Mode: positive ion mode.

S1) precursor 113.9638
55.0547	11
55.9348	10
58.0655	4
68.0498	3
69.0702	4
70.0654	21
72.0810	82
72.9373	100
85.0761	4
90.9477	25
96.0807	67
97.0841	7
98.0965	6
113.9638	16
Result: Probably not a sample metabolite as such: iron adduct ion, FeC2H4NO+. This scan alone may not settle the call. Elutes at 0.1 min.

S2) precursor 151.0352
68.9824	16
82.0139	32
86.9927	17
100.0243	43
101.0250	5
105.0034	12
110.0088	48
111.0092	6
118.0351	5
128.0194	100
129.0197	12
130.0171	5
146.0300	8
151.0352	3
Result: Probably not a sample metabolite as such: magnesium adduct ion, MgC5H7N2O2+. Elutes at 0.1 min.

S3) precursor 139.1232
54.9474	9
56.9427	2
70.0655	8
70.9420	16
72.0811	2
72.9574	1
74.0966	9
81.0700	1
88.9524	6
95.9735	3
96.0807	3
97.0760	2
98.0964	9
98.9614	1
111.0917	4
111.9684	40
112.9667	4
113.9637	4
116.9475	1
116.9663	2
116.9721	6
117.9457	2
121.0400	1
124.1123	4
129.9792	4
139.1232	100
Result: Ion formula probably C8H15N2+. This spectrum alone may not be enough to confirm it. Elutes at 0.1 min.

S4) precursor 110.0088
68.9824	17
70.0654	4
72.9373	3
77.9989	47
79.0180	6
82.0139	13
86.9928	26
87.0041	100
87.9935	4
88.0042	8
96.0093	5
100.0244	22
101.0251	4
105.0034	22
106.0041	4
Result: Probably not a sample metabolite as such: magnesium adduct ion, MgC3H4NO2+. Elutes at 0.1 min.

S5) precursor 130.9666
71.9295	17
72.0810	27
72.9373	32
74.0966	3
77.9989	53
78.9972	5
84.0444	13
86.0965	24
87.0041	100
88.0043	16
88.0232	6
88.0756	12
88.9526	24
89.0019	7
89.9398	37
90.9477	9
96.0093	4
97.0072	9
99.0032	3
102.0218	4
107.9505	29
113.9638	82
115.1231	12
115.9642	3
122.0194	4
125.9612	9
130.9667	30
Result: Probably not a sample metabolite as such: iron adduct ion, FeC2H5NO2+. This scan alone may not settle the call. Elutes at 0.1 min.

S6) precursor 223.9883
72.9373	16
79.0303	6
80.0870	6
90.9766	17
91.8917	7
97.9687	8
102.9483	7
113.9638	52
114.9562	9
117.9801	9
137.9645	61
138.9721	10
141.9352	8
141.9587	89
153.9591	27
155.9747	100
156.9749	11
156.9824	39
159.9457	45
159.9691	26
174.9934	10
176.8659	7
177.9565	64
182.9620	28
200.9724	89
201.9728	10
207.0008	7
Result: Likely inorganic or metal-containing ion. Elutes at 0.1 min.

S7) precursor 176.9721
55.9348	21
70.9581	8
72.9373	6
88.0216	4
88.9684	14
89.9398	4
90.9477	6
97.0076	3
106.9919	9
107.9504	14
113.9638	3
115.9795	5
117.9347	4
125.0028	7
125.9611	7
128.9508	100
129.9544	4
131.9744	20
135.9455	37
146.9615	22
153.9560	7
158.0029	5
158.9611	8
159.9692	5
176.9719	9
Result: Likely inorganic or metal-containing ion. Elutes at 0.1 min.

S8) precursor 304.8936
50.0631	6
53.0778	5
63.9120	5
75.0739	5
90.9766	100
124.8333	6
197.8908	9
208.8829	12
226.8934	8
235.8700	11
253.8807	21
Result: Likely inorganic or metal-containing ion. Elutes at 0.1 min.

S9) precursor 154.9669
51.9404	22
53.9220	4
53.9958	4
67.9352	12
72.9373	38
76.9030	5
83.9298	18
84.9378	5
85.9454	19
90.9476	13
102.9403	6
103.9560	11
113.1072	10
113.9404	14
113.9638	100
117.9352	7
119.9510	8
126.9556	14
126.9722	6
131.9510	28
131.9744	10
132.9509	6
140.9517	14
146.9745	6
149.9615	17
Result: Likely inorganic or metal-containing ion. Elutes at 0.1 min.

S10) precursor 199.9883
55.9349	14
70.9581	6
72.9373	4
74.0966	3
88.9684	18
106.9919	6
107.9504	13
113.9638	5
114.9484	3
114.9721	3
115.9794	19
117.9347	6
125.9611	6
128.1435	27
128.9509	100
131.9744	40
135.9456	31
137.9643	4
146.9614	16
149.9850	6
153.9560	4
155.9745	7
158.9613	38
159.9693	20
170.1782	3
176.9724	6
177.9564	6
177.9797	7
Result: Likely inorganic or metal-containing ion. Elutes at 0.1 min.

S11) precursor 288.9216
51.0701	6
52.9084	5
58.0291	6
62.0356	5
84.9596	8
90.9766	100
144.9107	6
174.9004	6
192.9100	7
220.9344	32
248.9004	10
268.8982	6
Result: Likely inorganic or metal-containing ion. Elutes at 0.1 min.

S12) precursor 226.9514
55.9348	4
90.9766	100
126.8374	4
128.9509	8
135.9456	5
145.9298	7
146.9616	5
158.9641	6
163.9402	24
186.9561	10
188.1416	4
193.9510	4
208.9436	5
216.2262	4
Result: Likely inorganic or metal-containing ion. Elutes at 0.1 min.

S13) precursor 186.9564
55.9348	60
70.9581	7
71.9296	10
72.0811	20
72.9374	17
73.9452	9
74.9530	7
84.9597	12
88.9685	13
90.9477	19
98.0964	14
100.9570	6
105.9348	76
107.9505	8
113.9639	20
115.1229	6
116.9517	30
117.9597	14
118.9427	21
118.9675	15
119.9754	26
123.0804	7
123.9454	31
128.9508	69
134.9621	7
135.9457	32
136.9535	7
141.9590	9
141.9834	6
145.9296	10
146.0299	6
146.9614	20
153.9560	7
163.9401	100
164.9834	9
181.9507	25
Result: Likely inorganic or metal-containing ion. Elutes at 0.1 min.

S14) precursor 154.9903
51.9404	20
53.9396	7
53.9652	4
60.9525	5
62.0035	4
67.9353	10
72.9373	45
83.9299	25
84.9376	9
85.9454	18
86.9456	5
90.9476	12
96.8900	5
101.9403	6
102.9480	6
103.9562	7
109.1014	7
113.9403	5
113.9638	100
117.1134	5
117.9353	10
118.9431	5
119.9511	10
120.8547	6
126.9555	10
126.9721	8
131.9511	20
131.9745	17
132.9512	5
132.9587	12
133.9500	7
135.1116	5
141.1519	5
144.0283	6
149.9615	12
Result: Likely inorganic or metal-containing ion. Elutes at 0.1 min.

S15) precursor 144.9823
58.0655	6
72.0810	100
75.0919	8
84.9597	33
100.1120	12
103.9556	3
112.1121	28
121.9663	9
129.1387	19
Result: Likely inorganic or metal-containing ion. This scan alone may not settle the call. Elutes at 0.2 min.

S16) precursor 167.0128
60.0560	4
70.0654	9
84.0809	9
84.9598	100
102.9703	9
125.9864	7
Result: Likely inorganic or metal-containing ion. Elutes at 0.2 min.

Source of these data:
Species: Mus sp.
Mass spectrometer: Q Exactive
Preparation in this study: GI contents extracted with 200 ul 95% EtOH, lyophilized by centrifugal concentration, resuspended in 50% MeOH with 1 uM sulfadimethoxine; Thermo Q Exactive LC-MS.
Material: small intestine lumen contents
Data set: Mice GI lumen contents
Repository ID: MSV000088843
